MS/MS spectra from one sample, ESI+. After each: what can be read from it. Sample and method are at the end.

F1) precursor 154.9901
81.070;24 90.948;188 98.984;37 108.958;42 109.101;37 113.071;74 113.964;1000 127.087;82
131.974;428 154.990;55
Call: Reads as inorganic or metal-containing ion. Retention time: 318 s.

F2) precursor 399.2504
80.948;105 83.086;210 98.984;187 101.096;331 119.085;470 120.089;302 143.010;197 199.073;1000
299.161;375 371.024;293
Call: Likely Tri(butoxyethyl)phosphate, CCCCOCCOP(=O)(OCCOCCCC)OCCOCCCC (C18H39O7P, [M+H]+). Retention time: 321 s.
Chance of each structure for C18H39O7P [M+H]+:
  Tri(butoxyethyl)phosphate, CCCCOCCOP(=O)(OCCOCCCC)OCCOCCCC, p=0.87
  none of these, p=0.13
Annotated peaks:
  m/z 299.161 C12H28O6P+ (piece *OP(=O)(OCCOCCCC)OCCOCCCC)
  m/z 199.073 C6H16O5P+
  m/z 143.010 C2H8O5P+
  m/z 119.085 C9H11+
  m/z 101.096 C6H13O+ (piece *CCOCCCC)
  m/z 98.984 H4O4P+
  m/z 83.086 C6H11+

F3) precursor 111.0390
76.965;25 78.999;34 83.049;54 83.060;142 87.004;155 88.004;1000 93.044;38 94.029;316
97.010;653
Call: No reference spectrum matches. No formula scored well. Retention time: 322 s.

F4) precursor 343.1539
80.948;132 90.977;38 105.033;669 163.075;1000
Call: Tentatively Di(propylene glycol) dibenzoate, CC(COCC(C)OC(=O)c1ccccc1)OC(=O)c1ccccc1 (C20H22O5, [M+H]+). Retention time: 322 s.
Chance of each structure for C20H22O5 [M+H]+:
  Di(propylene glycol) dibenzoate, CC(COCC(C)OC(=O)c1ccccc1)OC(=O)c1ccccc1, p=0.60
  2-(2-benzoyloxypropoxy)propyl benzoate, CC(COC(=O)c1ccccc1)OCC(C)OC(=O)c1ccccc1, p=0.11
  3-(3-benzoyloxypropoxy)propyl benzoate, O=C(OCCCOCCCOC(=O)c1ccccc1)c1ccccc1, p=0.10
  2-(1-benzoyloxypropan-2-yloxy)propyl benzoate, CC(COC(=O)c1ccccc1)OC(C)COC(=O)c1ccccc1, p=0.09
  none of these, p=0.10
Annotated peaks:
  m/z 163.075 C10H11O2+
  m/z 105.033 C7H5O+

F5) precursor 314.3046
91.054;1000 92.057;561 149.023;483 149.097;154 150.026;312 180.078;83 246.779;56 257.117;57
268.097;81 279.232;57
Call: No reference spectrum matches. No formula scored well. Fragments with one fitting formula: 91.054 C7H7+. Commonly read as 91.054 (benzyl or tropylium), though other structures fit. Retention time: 324 s.

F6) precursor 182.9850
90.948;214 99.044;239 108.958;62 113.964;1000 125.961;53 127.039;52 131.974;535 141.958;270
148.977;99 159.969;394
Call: Reads as inorganic or metal-containing ion. Retention time: 327 s.

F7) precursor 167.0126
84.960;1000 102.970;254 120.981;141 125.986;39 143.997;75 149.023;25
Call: Reads as inorganic or metal-containing ion. Retention time: 329 s.

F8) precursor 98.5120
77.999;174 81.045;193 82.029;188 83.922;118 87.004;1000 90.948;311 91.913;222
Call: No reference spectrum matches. No formula scored well. Retention time: 331 s.

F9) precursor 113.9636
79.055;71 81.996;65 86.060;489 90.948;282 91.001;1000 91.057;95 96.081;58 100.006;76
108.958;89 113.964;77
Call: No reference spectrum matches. No formula scored well. Retention time: 334 s.

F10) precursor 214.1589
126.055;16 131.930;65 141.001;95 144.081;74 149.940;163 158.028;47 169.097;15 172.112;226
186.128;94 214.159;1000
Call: Best ion formula, uncertain: C15H20N+. Retention time: 336 s.
Annotated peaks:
  m/z 214.159 C15H20N+ precursor
  m/z 186.128 C13H16N+
  m/z 172.112 C12H14N+
  m/z 144.081 C10H10N+

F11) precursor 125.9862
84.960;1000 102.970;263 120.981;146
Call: Likely calcium adduct ion: CaC3H4NO2+. Retention time: 340 s.

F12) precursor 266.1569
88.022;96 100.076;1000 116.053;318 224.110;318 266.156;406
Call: C15H24NOS+; most likely C15H23NOS as [M+H]+. No structure assigned. Retention time: 342 s.
Annotated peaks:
  m/z 266.156 C15H24NOS+ precursor
  m/z 224.110 C12H18NOS+
  m/z 116.053 C5H10NS+
  m/z 100.076 C5H10NO+
  m/z 88.022 C3H6NS+

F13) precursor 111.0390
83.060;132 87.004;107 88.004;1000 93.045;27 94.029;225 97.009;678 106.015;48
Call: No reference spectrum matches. No formula scored well. Retention time: 342 s.

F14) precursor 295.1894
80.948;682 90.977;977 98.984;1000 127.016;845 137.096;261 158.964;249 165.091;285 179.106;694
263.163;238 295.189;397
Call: Ion formula C17H27O4+; adduct and structure open. This scan alone may not settle the call. Much of the strong signal is not assigned to this ion. Retention time: 343 s.

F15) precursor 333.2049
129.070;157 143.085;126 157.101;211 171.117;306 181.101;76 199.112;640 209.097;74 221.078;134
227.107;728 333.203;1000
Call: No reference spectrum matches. Formula candidates: C20H29O4+ (score 0.12, explains 71%). Fragments with one fitting formula: 171.117 C13H15+, 157.101 C12H13+, 143.085 C11H11+, 129.070 C10H9+. Retention time: 344 s.

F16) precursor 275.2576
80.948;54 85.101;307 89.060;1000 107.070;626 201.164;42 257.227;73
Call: [M+H]+ of C16H34O3; probably 2-(2-dodecoxyethoxy)ethanol, CCCCCCCCCCCCOCCOCCO or a near isomer. Likely class: Organooxygen compounds. Retention time: 349 s.
Chance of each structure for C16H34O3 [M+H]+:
  2-(2-dodecoxyethoxy)ethanol, CCCCCCCCCCCCOCCOCCO, p=0.75
  none of these, p=0.25
Annotated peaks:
  m/z 107.070 C4H11O3+
  m/z 85.101 C6H13+

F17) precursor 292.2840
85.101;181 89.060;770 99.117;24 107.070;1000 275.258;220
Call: [M+NH4]+ of C16H34O3; a weak lead is 2-(2-dodecoxyethoxy)ethanol, CCCCCCCCCCCCOCCOCCO or something close to it. Retention time: 349 s.
Chance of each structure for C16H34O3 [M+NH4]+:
  2-(2-dodecoxyethoxy)ethanol, CCCCCCCCCCCCOCCOCCO, p=0.54
  2-[2-(10-methylundecoxy)ethoxy]ethanol, CC(C)CCCCCCCCCOCCOCCO, p=0.04
  2-[2-(9-methylundecoxy)ethoxy]ethanol, CCC(C)CCCCCCCCOCCOCCO, p=0.03
  none of these, p=0.39
Annotated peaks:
  m/z 275.258 C16H35O3+
  m/z 107.070 C4H11O3+
  m/z 85.101 C6H13+

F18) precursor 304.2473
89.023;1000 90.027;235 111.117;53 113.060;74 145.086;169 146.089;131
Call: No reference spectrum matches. Formula candidates: C16H34NO4+ (score 0.38, explains 69%). Fragments with one fitting formula: 145.086 C7H13O3+, 111.117 C8H15+, 89.023 C3H5O3+. Retention time: 351 s.

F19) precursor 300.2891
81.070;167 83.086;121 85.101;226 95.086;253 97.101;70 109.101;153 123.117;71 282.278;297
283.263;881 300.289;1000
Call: [M+H]+ of C18H37NO2; probably Palmitoylethanolamide, CCCCCCCCCCCCCCCC(=O)NCCO or a near isomer. Likely class: Organonitrogen compounds. Retention time: 352 s.
Chance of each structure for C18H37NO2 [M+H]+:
  Palmitoylethanolamide, CCCCCCCCCCCCCCCC(=O)NCCO, p=0.76
  2-aminoethyl hexadecanoate, CCCCCCCCCCCCCCCC(=O)OCCN, p=0.04
  none of these, p=0.20
Annotated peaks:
  m/z 300.289 C18H38NO2+ precursor
  m/z 283.263 C18H35O2+
  m/z 282.278 C18H36NO+
  m/z 123.117 C9H15+
  m/z 109.101 C8H13+
  m/z 97.101 C7H13+
  m/z 95.086 C7H11+
  m/z 85.101 C6H13+
  m/z 83.086 C6H11+
  m/z 81.070 C6H9+

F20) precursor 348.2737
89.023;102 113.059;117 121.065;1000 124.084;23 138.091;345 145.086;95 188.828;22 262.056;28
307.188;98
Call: Best ion formula, uncertain: C18H38NO5+. This scan alone may not settle the call. Retention time: 354 s.
Annotated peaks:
  m/z 145.086 C7H13O3+
  m/z 138.091 C8H12NO+
  m/z 121.065 C8H9O+
  m/z 113.059 C6H9O2+
  m/z 89.023 C3H5O3+

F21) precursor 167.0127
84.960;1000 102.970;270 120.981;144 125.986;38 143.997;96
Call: Reads as inorganic or metal-containing ion. Retention time: 362 s.

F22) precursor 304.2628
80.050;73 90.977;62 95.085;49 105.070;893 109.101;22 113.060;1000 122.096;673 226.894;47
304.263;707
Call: [M+H]+ of C20H33NO; probably Phenylethylamide 303.3, CCCCCCCCCCCC(=O)NCCc1ccccc1 or a near isomer. Likely class: Fatty Acyls. Retention time: 363 s.
Chance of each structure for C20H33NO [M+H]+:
  Phenylethylamide 303.3, CCCCCCCCCCCC(=O)NCCc1ccccc1, p=0.72
  none of these, p=0.28
Annotated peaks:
  m/z 304.263 C20H34NO+ precursor
  m/z 122.096 C8H12N+
  m/z 105.070 C8H9+
  m/z 95.085 C7H11+
  m/z 80.050 C5H6N+

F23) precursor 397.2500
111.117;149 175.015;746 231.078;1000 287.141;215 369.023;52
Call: Best ion formula, uncertain: C24H38KO2+. Another ion of the same compound would help confirm this. Retention time: 366 s.
Annotated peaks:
  m/z 287.141 C16H24KO2+
  m/z 231.078 C12H16KO2+
  m/z 175.015 C8H8KO2+
  m/z 111.117 C8H15+

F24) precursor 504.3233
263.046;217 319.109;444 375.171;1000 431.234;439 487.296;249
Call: Tentatively CC(C)(C)c1cc2c(c(C(C)(C)C)c1)OP(=O)(O)Oc1c(cc(C(C)(C)C)cc1C(C)(C)C)C2 (C29H43O4P, [M+NH4]+). Retention time: 366 s.
Chance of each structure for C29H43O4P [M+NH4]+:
  CC(C)(C)c1cc2c(c(C(C)(C)C)c1)OP(=O)(O)Oc1c(cc(C(C)(C)C)cc1C(C)(C)C)C2, p=0.63
  none of these, p=0.37
Annotated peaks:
  m/z 487.296 C29H44O4P+
  m/z 431.234 C25H36O4P+
  m/z 375.171 C21H28O4P+
  m/z 319.109 C17H20O4P+
  m/z 263.046 C13H12O4P+

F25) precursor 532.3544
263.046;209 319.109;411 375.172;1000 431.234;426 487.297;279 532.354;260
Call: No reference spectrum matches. Formula candidates: C31H51NO4P+ (score 0.37, explains 100%). Losses from the precursor: C2H7N to 487.297. Retention time: 366 s.

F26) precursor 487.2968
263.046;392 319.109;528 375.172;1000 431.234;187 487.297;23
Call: Tentatively CC(C)(C)c1cc2c(c(C(C)(C)C)c1)OP(=O)(O)Oc1c(cc(C(C)(C)C)cc1C(C)(C)C)C2 (C29H43O4P, [M+H]+). Retention time: 367 s.
Chance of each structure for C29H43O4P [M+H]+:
  CC(C)(C)c1cc2c(c(C(C)(C)C)c1)OP(=O)(O)Oc1c(cc(C(C)(C)C)cc1C(C)(C)C)C2, p=0.54
  CC(C)(C)c1ccc2c(C(C)(C)C)c1Cc1c(C(C)(C)C)ccc(c1C(C)(C)C)OP(=O)(O)O2, p=0.04
  COP1(=O)Oc2c(cc(C(C)(C)C)cc2C(C)(C)C)-c2cc(C(C)(C)C)cc(C(C)(C)C)c2O1, p=0.04
  CC(C)(C)c1cc2c(c(C(C)(C)C)c1)Cc1c(cc(C(C)(C)C)cc1C(C)(C)C)OP(=O)(O)O2, p=0.04
  none of these, p=0.34
Annotated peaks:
  m/z 487.297 C29H44O4P+ precursor
  m/z 431.234 C25H36O4P+
  m/z 375.172 C21H28O4P+
  m/z 319.109 C17H20O4P+
  m/z 263.046 C13H12O4P+

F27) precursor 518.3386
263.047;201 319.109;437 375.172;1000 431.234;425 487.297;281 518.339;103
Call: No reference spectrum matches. Formula candidates: C30H49NO4P+ (score 0.38, explains 100%). Losses from the precursor: CH5N to 487.297. Retention time: 367 s.

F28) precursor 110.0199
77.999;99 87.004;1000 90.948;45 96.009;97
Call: Likely magnesium adduct ion: MgC2H4N3O+. This scan alone may not settle the call. Retention time: 375 s.

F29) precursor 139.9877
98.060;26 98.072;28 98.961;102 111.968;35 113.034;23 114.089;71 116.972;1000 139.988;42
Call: Reads as inorganic or metal-containing ion. This scan alone may not settle the call. Retention time: 375 s.

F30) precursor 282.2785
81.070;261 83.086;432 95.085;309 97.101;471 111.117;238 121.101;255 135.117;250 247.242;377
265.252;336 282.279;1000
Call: A weak lead: FA 18:1 amide, C18H35NO, [M+H]+. Retention time: 378 s.
Annotated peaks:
  m/z 282.279 C18H36NO+ precursor
  m/z 265.252 C18H33O+
  m/z 247.242 C18H31+
  m/z 135.117 C10H15+
  m/z 121.101 C9H13+
  m/z 111.117 C8H15+
  m/z 97.101 C7H13+
  m/z 95.085 C7H11+
  m/z 83.086 C6H11+
  m/z 81.070 C6H9+

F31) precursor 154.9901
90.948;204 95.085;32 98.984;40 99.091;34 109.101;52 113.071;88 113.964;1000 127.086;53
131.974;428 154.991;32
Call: Reads as inorganic or metal-containing ion. Retention time: 379 s.

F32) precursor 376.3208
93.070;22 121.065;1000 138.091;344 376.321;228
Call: [M+H]+ of C24H41NO2; probably N-[2-(4-hydroxyphenyl)ethyl]hexadecanamide, CCCCCCCCCCCCCCCC(=O)NCCc1ccc(O)cc1 or a near isomer. Likely class: Phenols. Retention time: 385 s.
Chance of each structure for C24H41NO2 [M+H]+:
  N-[2-(4-hydroxyphenyl)ethyl]hexadecanamide, CCCCCCCCCCCCCCCC(=O)NCCc1ccc(O)cc1, p=0.49
  none of these, p=0.51
Annotated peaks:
  m/z 376.321 C24H42NO2+ precursor
  m/z 138.091 C8H12NO+
  m/z 121.065 C8H9O+

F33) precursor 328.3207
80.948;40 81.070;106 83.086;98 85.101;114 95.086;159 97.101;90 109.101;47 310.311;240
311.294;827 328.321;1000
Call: [M+H]+ of C20H41NO2; probably NAE 18:0, CCCCCCCCCCCCCCCCCC(=O)NCCO or a near isomer. Retention time: 389 s.
Chance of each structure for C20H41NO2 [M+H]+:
  NAE 18:0, CCCCCCCCCCCCCCCCCC(=O)NCCO, p=0.82
  none of these, p=0.18
Annotated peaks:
  m/z 328.321 C20H42NO2+ precursor
  m/z 311.294 C20H39O2+
  m/z 310.311 C20H40NO+
  m/z 109.101 C8H13+
  m/z 97.101 C7H13+
  m/z 95.086 C7H11+
  m/z 85.101 C6H13+
  m/z 83.086 C6H11+
  m/z 81.070 C6H9+

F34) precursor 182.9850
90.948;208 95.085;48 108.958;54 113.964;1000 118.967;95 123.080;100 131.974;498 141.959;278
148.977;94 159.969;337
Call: Reads as inorganic or metal-containing ion. Retention time: 399 s.

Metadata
Source: Homo sapiens
MS platform: Q Exactive
Method: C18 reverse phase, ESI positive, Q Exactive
Material: tooth powder
Clinical group: no disease reported
Extract: methanol-water (1:1)
Dataset: phase2 1000 teeth
MassIVE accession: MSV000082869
